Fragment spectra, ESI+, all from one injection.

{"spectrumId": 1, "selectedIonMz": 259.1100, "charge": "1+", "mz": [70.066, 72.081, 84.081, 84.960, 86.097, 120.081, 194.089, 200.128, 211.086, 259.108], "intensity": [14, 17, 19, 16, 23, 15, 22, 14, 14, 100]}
By mass alone: 120.081 C8H10N+, 86.097 C5H12N+, 84.081 C5H10N+, 72.081 C4H10N+, 70.066 C4H8N+. Commonly read as 120.081 (phenylalanine immonium), 86.097 (leucine or isoleucine immonium), 84.081 (lysine or pipecolate immonium), though other structures fit. Elutes at 109 s.

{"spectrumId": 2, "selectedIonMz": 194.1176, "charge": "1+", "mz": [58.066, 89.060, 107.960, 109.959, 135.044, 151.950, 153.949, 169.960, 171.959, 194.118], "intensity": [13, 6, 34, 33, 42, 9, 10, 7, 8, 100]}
Main product ions: 135.044 C8H7O2+, 58.066 C3H8N+. Ion C11H16NO2+, likely [M+H]+ of C11H15NO2; structure open. Elutes at 111 s.

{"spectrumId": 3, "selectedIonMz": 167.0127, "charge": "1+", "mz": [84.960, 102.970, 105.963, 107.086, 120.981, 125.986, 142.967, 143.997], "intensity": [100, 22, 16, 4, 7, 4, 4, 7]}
Likely inorganic or metal-containing ion. Elutes at 109 s.

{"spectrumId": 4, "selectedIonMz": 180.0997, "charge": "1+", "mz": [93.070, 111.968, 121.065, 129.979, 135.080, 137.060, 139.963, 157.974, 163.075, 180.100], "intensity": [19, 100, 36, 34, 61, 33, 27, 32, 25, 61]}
Composition C8H15NNaO2+; not identified further. This ion alone may not settle the call. Some main peaks are unassigned, so the spectrum may be mixed. Elutes at 111 s.

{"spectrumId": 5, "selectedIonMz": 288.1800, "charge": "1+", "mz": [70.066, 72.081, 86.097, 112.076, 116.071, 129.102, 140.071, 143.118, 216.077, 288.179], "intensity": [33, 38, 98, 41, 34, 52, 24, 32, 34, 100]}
Ion C14H26NO5+, likely [M+H]+ of C14H25NO5; structure open. This scan alone may not settle the call. Elutes at 111 s.

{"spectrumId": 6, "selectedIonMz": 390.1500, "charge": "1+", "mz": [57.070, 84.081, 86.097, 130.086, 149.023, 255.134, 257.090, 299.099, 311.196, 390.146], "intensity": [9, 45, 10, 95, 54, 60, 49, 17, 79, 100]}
By mass alone: 86.097 C5H12N+, 84.081 C5H10N+, 57.070 C4H9+. Commonly read as 84.081 (lysine or pipecolate immonium), though other structures fit. Elutes at 110 s.

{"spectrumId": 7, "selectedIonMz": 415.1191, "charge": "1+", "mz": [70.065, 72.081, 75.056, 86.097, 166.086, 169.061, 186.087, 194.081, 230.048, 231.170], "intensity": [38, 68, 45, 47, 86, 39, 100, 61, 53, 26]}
By mass alone: 86.097 C5H12N+, 75.056 C2H7N2O+, 72.081 C4H10N+, 70.065 C4H8N+. Commonly read as 86.097 (leucine or isoleucine immonium), 70.065 (proline immonium), though other structures fit. Elutes at 112 s.

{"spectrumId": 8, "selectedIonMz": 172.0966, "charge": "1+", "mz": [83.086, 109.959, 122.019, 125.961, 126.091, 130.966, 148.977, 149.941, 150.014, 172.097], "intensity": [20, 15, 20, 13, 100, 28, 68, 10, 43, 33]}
Peaks explained: 126.091 C7H12NO+, 83.086 C6H11+. Ion C8H14NO3+, likely [M+H]+ of C8H13NO3; structure open. Some main peaks are unassigned, so the spectrum may be mixed. Elutes at 113 s.

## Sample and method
Organism or sample type: Rattus norvegicus
MS platform: Q Exactive
Study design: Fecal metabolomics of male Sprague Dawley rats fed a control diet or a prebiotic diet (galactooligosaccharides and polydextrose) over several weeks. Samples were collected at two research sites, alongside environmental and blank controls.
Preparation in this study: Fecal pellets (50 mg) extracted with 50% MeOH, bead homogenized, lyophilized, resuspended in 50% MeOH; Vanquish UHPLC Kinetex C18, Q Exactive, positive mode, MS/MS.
Material: feces
Title: ONR RatStudy
Tags: Sleep Deprivation
